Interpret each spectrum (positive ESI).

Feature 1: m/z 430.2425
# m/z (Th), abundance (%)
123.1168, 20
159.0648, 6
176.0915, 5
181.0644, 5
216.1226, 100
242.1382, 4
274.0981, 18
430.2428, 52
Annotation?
Likely COC(=O)CCC(=O)OCCN1C(C)(C)CC(OC(=O)CCC(=O)OC)CC1(C)C (C21H35NO8, [M+H]+). It comes off at 0.9 min. CE 25.
Fragment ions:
430.2428 C21H36NO8+ precursor
242.1382 C12H20NO4+
216.1226 C10H18NO4+
181.0644 C13H9O+
176.0915 C7H14NO4+
159.0648 C7H11O4+ from *CCOC(=O)CCC(=O)OC
123.1168 C9H15+
Candidates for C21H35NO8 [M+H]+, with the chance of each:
0.75 COC(=O)CCC(=O)OCCN1C(C)(C)CC(OC(=O)CCC(=O)OC)CC1(C)C
0.25 not listed

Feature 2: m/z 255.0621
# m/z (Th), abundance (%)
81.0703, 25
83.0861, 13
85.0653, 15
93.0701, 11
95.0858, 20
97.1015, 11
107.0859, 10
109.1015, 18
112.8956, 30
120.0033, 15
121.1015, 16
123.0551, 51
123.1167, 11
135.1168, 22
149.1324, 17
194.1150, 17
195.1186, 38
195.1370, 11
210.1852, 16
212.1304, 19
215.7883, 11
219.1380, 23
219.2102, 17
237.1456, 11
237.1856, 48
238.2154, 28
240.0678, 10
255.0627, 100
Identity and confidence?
Tentative composition C10H16KO5+. Another ion of the same compound would help confirm this. It comes off at 0.9 min. CE 25.

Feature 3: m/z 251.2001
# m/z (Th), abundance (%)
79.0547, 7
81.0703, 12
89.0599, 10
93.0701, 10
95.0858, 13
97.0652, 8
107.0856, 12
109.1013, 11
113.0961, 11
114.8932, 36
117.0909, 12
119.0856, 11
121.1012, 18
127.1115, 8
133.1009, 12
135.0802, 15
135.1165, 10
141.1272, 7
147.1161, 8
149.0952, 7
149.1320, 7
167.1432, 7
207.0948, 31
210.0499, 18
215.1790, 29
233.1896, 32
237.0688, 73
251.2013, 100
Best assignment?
The ion is C16H27O2+. It comes off at 0.9 min. CE 25.
Fragment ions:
251.2013 C16H27O2+ precursor
233.1896 C16H25O+ (H2O lost)
215.1790 C16H23+ (2 H2O lost)
167.1432 C11H19O+ (C5H8O lost)
149.1320 C11H17+
149.0952 C10H13O+
147.1161 C11H15+
141.1272 C9H17O+
135.1165 C10H15+
135.0802 C9H11O+
133.1009 C10H13+
127.1115 C8H15O+
121.1012 C9H13+
119.0856 C9H11+
117.0909 C6H13O2+
113.0961 C7H13O+
109.1013 C8H13+
107.0856 C8H11+
97.0652 C6H9O+
95.0858 C7H11+
93.0701 C7H9+
81.0703 C6H9+
79.0547 C6H7+

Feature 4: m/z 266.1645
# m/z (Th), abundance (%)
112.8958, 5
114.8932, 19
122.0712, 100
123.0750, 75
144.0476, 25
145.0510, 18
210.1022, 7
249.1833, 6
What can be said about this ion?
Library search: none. Formula: undetermined. Low-mass fragments fit 122.0712 C6H8N3+. The spectrum may be mixed. It comes off at 0.9 min. CE 25.

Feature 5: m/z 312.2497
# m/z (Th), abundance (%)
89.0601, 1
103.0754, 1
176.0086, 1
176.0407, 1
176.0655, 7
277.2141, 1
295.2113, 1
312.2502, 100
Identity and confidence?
The ion is C16H35NNaO3+. Another ion of the same compound would help confirm this. It comes off at 0.9 min. CE 25.

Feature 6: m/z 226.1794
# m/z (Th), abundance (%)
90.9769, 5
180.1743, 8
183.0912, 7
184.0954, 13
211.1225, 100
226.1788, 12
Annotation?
Tentative composition C13H24NO2+. Another ion of the same compound would help confirm this. The spectrum may be mixed. It comes off at 0.9 min. CE 25.

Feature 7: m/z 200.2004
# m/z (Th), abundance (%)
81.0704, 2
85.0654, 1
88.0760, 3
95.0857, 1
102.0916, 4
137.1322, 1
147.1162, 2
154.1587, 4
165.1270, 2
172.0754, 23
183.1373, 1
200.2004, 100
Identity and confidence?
C12H26NO+; most likely C12H25NO as [M+H]+. No structure assigned. It comes off at 0.9 min. CE 25.

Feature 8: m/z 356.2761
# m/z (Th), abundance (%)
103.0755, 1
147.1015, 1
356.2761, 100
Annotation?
C18H39NNaO4+; most likely C18H39NO4 as [M+Na]+. No structure assigned. Another ion of the same compound would help confirm this. It comes off at 1.0 min. CE 25.
Fragment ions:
356.2761 C18H39NNaO4+ precursor
147.1015 C7H15O3+
103.0755 C5H11O2+

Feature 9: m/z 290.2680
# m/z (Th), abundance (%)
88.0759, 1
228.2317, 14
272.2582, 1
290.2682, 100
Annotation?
C16H36NO3+; most likely C16H35NO3 as [M+H]+. No structure assigned. It comes off at 1.0 min. CE 25.
Fragment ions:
290.2682 C16H36NO3+ precursor
272.2582 C16H34NO2+ (H2O lost)
228.2317 C14H30NO+ (C2H6O2 lost)
88.0759 C4H10NO+
Candidates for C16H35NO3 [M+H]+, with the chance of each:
0.23 N,N-bis(2-hydroxyethyl)dodecan-1-amine oxide, CCCCCCCCCCCC[N+]([O-])(CCO)CCO
0.21 2-[decyl-[2-(2-hydroxyethoxy)ethyl]amino]ethanol, CCCCCCCCCCN(CCO)CCOCCO
0.05 1-[bis(2-hydroxyethyl)amino]dodecan-2-ol, CCCCCCCCCCC(O)CN(CCO)CCO
0.51 not listed

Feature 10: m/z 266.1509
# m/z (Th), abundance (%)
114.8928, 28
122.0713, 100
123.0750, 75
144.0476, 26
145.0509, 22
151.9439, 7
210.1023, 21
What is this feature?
The ion is C13H25KNO2+. Another ion of the same compound would help confirm this. It comes off at 1.0 min. CE 25.

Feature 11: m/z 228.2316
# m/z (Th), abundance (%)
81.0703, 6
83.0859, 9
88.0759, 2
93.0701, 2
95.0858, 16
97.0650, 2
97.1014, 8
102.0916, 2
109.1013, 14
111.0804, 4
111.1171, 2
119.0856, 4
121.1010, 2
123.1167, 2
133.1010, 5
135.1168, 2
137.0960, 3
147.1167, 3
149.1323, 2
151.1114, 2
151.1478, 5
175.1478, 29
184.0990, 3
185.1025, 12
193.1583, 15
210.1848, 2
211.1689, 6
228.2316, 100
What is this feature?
The ion is C14H30NO+. Another ion of the same compound would help confirm this. The spectrum may be mixed. It comes off at 1.0 min. CE 25.

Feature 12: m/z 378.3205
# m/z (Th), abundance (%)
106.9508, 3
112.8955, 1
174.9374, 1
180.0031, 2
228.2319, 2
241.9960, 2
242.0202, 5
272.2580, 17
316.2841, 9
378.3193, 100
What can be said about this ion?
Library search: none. Tentative formulas, best first: C20H44NO5+ (44% of fragment height). If C20H44NO5+: fragments: 316.2841 C18H38NO3+, 272.2580 C16H34NO2+, 228.2319 C14H30NO+. It comes off at 1.0 min. CE 25.

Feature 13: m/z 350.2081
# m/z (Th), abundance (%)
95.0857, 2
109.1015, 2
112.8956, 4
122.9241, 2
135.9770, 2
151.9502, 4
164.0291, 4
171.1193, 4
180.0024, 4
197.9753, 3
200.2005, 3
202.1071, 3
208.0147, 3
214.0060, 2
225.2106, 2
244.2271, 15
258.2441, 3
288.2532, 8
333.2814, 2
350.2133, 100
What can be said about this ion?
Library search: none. Formula: undetermined. Low-mass fragments fit 109.1015 C8H13+, 95.0857 C7H11+. It comes off at 1.0 min. CE 25.

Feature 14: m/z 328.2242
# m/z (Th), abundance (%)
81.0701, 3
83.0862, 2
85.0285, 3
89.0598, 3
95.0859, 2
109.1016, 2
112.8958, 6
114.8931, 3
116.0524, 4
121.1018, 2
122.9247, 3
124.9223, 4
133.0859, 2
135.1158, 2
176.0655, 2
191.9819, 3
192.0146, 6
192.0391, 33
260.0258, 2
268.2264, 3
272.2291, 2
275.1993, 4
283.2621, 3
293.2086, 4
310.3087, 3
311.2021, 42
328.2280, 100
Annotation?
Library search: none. Formula: undetermined. Low-mass fragments fit 89.0598 C4H9O2+, 85.0285 C4H5O2+, 81.0701 C6H9+. It comes off at 1.0 min. CE 25.

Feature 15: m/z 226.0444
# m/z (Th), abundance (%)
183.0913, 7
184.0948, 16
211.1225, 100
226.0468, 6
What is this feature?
Likely inorganic or metal-containing ion. This scan alone may not settle the call. The spectrum may be mixed. It comes off at 1.0 min. CE 25.

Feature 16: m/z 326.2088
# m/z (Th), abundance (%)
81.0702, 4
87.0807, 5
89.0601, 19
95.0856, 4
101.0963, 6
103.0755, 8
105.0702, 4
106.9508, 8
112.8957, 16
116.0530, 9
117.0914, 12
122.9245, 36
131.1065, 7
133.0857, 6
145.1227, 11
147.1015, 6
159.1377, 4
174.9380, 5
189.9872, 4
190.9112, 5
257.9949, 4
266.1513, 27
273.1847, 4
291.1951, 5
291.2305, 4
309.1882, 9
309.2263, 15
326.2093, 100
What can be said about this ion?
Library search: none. Formula: undetermined. Low-mass fragments fit 159.1377 C9H19O2+, 147.1015 C7H15O3+, 145.1227 C8H17O2+, 133.0857 C6H13O3+, 131.1065 C7H15O2+, 117.0914 C6H13O2+, 105.0702 C8H9+, 103.0755 C5H11O2+, 101.0963 C6H13O+, 95.0856 C7H11+, 89.0601 C4H9O2+, 87.0807 C5H11O+, 81.0702 C6H9+. Possible markers: 133.0857 (polyethylene glycol unit), 89.0601 (polyethylene glycol unit). It comes off at 1.0 min. CE 25.

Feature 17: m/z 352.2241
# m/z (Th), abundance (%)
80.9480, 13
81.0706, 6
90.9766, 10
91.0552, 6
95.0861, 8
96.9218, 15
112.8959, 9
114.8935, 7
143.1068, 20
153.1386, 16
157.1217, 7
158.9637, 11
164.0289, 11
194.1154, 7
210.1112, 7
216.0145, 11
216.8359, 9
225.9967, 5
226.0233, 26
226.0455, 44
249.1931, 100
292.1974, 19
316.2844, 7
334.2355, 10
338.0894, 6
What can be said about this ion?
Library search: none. Formula: undetermined. Low-mass fragments fit 153.1386 C9H17N2+, 143.1068 C8H15O2+, 95.0861 C7H11+. It comes off at 1.0 min. CE 25.

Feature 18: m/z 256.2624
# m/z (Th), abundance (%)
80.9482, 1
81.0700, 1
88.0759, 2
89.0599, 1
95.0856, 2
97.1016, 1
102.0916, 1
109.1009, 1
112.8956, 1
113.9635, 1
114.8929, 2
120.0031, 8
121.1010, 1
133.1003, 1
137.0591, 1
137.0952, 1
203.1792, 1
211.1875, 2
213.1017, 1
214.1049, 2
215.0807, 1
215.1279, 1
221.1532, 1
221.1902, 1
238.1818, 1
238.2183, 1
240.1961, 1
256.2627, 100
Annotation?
The ion is C16H34NO+. This scan alone may not settle the call. It comes off at 1.0 min. CE 25.

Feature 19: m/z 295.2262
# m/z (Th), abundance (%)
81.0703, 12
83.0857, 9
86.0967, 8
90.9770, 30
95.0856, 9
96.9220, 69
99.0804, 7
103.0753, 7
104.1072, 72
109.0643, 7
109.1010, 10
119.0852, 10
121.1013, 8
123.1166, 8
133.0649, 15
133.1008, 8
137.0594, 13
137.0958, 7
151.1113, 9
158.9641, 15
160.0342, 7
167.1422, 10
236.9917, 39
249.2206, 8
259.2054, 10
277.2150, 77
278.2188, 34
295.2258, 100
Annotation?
The ion is C18H31O3+. Much of the strong signal is not assigned to this ion. It comes off at 1.0 min. CE 25.

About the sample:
Source: Homo sapiens
Acquired on: ABI Sciex 6600 TripleTOF
Strain: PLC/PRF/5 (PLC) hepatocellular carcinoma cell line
Genotype: circLARP2 knockout
Material: Cultured cells
Sample: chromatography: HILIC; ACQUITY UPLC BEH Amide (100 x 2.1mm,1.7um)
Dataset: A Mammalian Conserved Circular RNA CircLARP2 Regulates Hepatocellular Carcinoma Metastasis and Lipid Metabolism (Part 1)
